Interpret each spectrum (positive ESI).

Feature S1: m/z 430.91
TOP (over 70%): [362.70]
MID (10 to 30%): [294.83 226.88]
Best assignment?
Likely inorganic or metal-containing ion. (p = 0.65). Retention time: 78 s.

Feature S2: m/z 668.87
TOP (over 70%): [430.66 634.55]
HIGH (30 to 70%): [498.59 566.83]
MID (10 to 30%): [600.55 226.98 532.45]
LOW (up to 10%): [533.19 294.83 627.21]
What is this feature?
Likely inorganic or metal-containing ion. (p = 0.65). Retention time: 82 s.

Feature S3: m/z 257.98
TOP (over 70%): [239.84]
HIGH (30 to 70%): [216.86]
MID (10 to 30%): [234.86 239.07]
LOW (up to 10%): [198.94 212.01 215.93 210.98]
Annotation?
Likely inorganic or metal-containing ion. (p = 0.65). Retention time: 74 s.

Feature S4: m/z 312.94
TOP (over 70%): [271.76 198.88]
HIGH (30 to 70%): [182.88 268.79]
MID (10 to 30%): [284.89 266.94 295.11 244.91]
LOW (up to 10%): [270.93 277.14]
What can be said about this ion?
Likely inorganic or metal-containing ion. (p = 0.65). Retention time: 75 s.

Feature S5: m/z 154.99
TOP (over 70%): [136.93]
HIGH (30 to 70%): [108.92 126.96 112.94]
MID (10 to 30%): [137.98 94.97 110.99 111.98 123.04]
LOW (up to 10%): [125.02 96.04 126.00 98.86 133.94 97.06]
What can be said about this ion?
Likely inorganic or metal-containing ion. (p = 0.65). Retention time: 14 s.

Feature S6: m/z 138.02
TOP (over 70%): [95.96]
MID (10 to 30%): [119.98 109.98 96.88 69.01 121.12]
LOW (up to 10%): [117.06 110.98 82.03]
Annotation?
Likely inorganic or metal-containing ion. (p = 0.65). Retention time: 28 s.

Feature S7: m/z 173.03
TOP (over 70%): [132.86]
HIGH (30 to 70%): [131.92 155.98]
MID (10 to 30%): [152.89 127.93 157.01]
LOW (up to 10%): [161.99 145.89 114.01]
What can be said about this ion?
Likely inorganic or metal-containing ion. (p = 0.65). Retention time: 73 s.

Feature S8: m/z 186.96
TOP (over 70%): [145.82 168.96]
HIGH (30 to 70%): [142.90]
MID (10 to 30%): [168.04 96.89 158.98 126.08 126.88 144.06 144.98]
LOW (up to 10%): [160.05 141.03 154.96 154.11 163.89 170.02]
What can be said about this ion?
Likely inorganic or metal-containing ion. (p = 0.65). Retention time: 17 s.

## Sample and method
Species: Spheciospongia vesparium
MS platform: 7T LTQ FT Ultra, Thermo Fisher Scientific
This injection: method: reverse phase LC, positive ESI, FT-ICR; setting: near-shore hard bottom reef; treatment: exhalent seawater; material: seawater dissolved organic matter extract
Project: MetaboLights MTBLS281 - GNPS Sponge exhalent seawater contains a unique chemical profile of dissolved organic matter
